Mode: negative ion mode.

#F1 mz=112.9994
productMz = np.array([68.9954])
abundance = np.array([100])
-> Best ion formula, uncertain: C3HN2O3-. This scan alone may not settle the call. Some main peaks are unassigned, so the spectrum may be mixed. The spectrum may be mixed. Retention time: 6.4 min. Energy setting: 35.

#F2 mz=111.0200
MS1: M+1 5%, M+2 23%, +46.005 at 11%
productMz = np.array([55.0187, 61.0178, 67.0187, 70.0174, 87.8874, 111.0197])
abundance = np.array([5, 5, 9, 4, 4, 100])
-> Ion C4H3N2O2-, likely [M-H]- of C4H4N2O2; structure open. Retention time: 6.4 min. Energy setting: 35.

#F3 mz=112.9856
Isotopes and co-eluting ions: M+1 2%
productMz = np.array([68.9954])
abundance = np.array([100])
label = ["CF3- (loss of CO2)"]
-> Likely Trifluoroacetic acid, O=C(O)C(F)(F)F (C2HF3O2, [M-H]-). Likely class: Carboxylic acids and derivatives. This scan alone may not settle the call. Retention time: 6.4 min. Energy setting: 35.
Possible structures for C2HF3O2 [M-H]- (probability): Trifluoroacetic acid, O=C(O)C(F)(F)F, p=0.77 | something else, p=0.23

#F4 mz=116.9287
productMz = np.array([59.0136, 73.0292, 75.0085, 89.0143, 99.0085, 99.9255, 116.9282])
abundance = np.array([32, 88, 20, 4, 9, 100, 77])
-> No confident formula. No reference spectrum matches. The spectrum may be mixed. Retention time: 6.3 min. Energy setting: 35.

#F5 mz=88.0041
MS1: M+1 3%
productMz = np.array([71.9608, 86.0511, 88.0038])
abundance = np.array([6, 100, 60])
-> Best ion formula, uncertain: C2H2NO3-. Retention time: 6.4 min. Energy setting: 35.

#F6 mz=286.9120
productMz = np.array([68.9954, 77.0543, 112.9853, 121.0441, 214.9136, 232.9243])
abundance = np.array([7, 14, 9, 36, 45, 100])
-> Likely inorganic or metal-containing ion. Retention time: 6.3 min. Energy setting: 35.

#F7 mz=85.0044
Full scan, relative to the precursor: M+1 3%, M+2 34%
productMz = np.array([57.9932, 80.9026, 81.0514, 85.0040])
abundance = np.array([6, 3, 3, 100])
label = ["CNO2- (loss of HCN)", "", "", "C2HN2O2- (precursor)"]
-> Ion C2HN2O2-, likely [M-H]- of C2H2N2O2; structure open. Retention time: 6.4 min. Energy setting: 35.
Possible structures for C2H2N2O2 [M-H]- (probability): 1-cyano-N-hydroxyformamide, N#CC(=O)NO, p=0.14 | something else, p=0.86

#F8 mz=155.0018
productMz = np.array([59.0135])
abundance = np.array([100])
label = ["C2H3O2- (loss of CH4O3S)"]
-> Best ion formula, uncertain: C3H7O5S-. This spectrum alone may not be enough to confirm it. Retention time: 6.4 min. Energy setting: 35.
Possible structures for C3H8O5S [M-H]- (probability): LLQ, O=S(=O)(O)CC(O)CO, p=0.45 | 2,2-dihydroxypropane-1-sulfonic acid, CC(O)(O)CS(=O)(=O)O, p=0.03 | something else, p=0.52

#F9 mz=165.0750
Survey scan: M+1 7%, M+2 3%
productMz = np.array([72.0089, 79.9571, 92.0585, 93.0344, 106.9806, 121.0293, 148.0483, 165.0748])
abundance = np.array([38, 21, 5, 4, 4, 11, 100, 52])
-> Losses from the precursor: NH3 to 148.0483. No confident formula. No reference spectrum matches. Retention time: 6.3 min. Energy setting: 35.

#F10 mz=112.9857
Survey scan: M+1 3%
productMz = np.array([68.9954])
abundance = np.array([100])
label = ["CF3- (loss of CO2)"]
-> Likely Trifluoroacetic acid, O=C(O)C(F)(F)F (C2HF3O2, [M-H]-). This scan alone may not settle the call. Retention time: 6.3 min. Energy setting: 35.
Possible structures for C2HF3O2 [M-H]- (probability): Trifluoroacetic acid, O=C(O)C(F)(F)F, p=0.77 | something else, p=0.23

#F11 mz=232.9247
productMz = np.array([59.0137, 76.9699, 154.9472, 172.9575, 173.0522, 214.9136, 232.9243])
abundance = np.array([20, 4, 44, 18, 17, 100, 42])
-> Likely inorganic or metal-containing ion. Retention time: 6.4 min. Energy setting: 35.

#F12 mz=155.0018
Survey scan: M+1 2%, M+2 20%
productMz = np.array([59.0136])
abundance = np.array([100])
label = ["C2H3O2- (loss of CH4O3S)"]
-> Best ion formula, uncertain: C3H7O5S-. This spectrum alone may not be enough to confirm it. Retention time: 6.3 min. Energy setting: 35.
Possible structures for C3H8O5S [M-H]- (probability): LLQ, O=S(=O)(O)CC(O)CO, p=0.45 | 2,2-dihydroxypropane-1-sulfonic acid, CC(O)(O)CS(=O)(=O)O, p=0.03 | something else, p=0.52

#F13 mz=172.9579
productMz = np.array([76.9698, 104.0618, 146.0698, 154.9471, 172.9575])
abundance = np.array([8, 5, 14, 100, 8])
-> Likely inorganic or metal-containing ion. This scan alone may not settle the call. The spectrum may be mixed. Retention time: 6.4 min. Energy setting: 35.

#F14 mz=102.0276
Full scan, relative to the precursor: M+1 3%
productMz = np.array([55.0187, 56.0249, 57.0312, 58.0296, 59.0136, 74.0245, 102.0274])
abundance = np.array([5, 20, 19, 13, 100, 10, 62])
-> No confident formula. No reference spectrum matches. Retention time: 6.4 min. Energy setting: 35.

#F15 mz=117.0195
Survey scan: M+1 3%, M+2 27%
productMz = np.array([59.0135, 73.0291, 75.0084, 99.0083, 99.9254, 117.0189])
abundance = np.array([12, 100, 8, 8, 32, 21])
label = ["C2H3O2- (loss of C2H2O2)", "C3H5O2- (loss of CO2)", "C2H3O3- (loss of C2H2O)", "C4H3O3- (loss of H2O)", "", "C4H5O4- (precursor)"]
-> [M-H]- of C4H6O4; best candidate, uncertain: Succinic acid, O=C(O)CCC(=O)O. Retention time: 6.3 min. Energy setting: 35.
Possible structures for C4H6O4 [M-H]- (probability): Succinic acid, O=C(O)CCC(=O)O, p=0.63 | something else, p=0.37

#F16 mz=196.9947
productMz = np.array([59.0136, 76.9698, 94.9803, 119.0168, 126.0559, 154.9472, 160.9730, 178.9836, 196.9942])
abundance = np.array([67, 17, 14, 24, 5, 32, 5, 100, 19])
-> Losses from the precursor: H2O to 178.9836, C3H6 to 154.9472. Tentative formulas, best first: C5H9O4S2- (81% of fragment height). Top candidate: [M-H]- of C5H10O4S2. If C5H9O4S2-: peaks explained: 178.9836 C5H7O3S2-, 160.9730 C5H5O2S2-, 154.9472 C2H3O4S2-, 119.0168 C4H7O2S-, 94.9803 CH3O3S-, 76.9698 CHO2S-, 59.0136 C2H3O2-. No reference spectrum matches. Retention time: 6.3 min. Energy setting: 35.

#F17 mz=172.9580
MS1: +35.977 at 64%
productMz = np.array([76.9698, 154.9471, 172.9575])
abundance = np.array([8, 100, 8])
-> Likely inorganic or metal-containing ion. Retention time: 6.3 min. Energy setting: 35.

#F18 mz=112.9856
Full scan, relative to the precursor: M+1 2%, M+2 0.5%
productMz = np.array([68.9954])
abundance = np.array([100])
label = ["CF3- (loss of CO2)"]
-> Likely Trifluoroacetic acid, O=C(O)C(F)(F)F (C2HF3O2, [M-H]-). This scan alone may not settle the call. Retention time: 6.2 min. Energy setting: 35.
Possible structures for C2HF3O2 [M-H]- (probability): Trifluoroacetic acid, O=C(O)C(F)(F)F, p=0.77 | something else, p=0.23

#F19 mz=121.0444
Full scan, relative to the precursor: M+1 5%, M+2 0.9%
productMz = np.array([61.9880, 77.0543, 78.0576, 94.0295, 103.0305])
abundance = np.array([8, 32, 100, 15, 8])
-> Losses from the precursor: CO2 to 77.0543. No confident formula. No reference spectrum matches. Retention time: 6.4 min. Energy setting: 35.

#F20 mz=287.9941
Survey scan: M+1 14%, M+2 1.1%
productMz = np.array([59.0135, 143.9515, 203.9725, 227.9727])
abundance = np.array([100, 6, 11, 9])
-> Small ions: 59.0135 C2H3O2-. Tentative formulas, best first: C8H8N3O5P2- (100% of fragment height). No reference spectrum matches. Retention time: 6.4 min. Energy setting: 35.

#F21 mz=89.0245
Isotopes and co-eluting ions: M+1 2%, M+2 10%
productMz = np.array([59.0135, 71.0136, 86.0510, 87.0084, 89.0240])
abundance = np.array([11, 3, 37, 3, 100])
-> Composition C3H5O3-; not identified further. Possibly formed in the source. Retention time: 6.4 min. Energy setting: 35.

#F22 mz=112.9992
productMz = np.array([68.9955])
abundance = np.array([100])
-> Best ion formula, uncertain: C3HN2O3-. This scan alone may not settle the call. Some main peaks are unassigned, so the spectrum may be mixed. The spectrum may be mixed. Retention time: 6.2 min. Energy setting: 35.

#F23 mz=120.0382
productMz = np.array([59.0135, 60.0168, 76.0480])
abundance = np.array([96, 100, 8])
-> Losses from the precursor: C2H4O2 to 60.0168. No confident formula. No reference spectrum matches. Retention time: 6.4 min. Energy setting: 35.

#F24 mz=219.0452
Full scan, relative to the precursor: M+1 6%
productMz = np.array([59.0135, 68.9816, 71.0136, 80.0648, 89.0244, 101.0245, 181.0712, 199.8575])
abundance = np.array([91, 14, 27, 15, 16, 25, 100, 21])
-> Likely Mannitol, OCC(O)C(O)C(O)C(O)CO or a close isomer (C6H14O6, [M+Cl]-). The selected precursor is its M+2 isotope peak. Retention time: 6.4 min. Energy setting: 35.

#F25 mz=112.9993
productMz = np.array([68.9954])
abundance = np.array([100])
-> Best ion formula, uncertain: C3HN2O3-. This scan alone may not settle the call. Some main peaks are unassigned, so the spectrum may be mixed. The spectrum may be mixed. Retention time: 6.4 min. Energy setting: 35.

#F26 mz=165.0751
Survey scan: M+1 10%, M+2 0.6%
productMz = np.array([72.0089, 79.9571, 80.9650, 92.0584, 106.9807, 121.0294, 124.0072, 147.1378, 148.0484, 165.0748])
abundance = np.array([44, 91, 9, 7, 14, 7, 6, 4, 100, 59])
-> Losses from the precursor: NH3 to 148.0484. No confident formula. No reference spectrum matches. Retention time: 6.3 min. Energy setting: 35.

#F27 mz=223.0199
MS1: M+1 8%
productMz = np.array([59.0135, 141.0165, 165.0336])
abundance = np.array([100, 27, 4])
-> Reads as salt cluster ion (C6H9O6Na2-). Retention time: 6.3 min. Energy setting: 35.

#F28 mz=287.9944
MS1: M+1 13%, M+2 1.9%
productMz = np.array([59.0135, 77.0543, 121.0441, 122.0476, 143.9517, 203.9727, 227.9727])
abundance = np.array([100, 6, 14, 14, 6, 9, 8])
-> Tentative formulas, best first: C8H8N3O5P2- (64% of fragment height). Top candidate: [M-H]- of C8H9N3O5P2. If C8H8N3O5P2-: assigned ions: 227.9727 C6H4N3O3P2-, 203.9727 C4H4N3O3P2-, 59.0135 C2H3O2-. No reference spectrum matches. Retention time: 6.3 min. Energy setting: 35.

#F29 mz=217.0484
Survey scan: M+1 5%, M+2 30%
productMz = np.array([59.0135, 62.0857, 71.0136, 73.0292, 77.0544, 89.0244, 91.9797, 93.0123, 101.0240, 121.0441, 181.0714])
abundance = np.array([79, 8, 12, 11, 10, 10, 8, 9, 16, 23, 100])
label = ["C2H3O2-", "", "C3H3O2-", "C3H5O2-", "", "C3H5O3-", "", "", "C4H5O3-", "", "C6H13O6- (loss of HCl)"]
-> [M+Cl]- of C6H14O6; a weak lead is Mannitol, OCC(O)C(O)C(O)C(O)CO or something close to it. Likely class: Organooxygen compounds. Retention time: 6.3 min. Energy setting: 35.
Possible structures for C6H14O6 [M+Cl]- (probability): Mannitol, OCC(O)C(O)C(O)C(O)CO, p=0.58 | 1-methoxypentane-1,2,3,4,5-pentol, COC(O)C(O)C(O)C(O)CO, p=0.08 | 1-(2-hydroxyethoxy)butane-1,2,3,4-tetrol, OCCOC(O)C(O)C(O)CO, p=0.07 | 3-[(1S)-1,2-dihydroxyethoxy]butane-1,2,4-triol, OCC(O)OC(CO)C(O)CO, p=0.06 | 3-(hydroxymethyl)pentane-1,2,3,4,5-pentol, OCC(O)C(O)(CO)C(O)CO, p=0.05 | something else, p=0.16

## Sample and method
Sample origin: Homo sapiens
Mass spectrometer: Thermo Orbitrap Fusion Lumos Tribrid
Method: HILIC negative mode
Material: pre-infusion CD19 CAR-T cells
Clinical group: leukemia
This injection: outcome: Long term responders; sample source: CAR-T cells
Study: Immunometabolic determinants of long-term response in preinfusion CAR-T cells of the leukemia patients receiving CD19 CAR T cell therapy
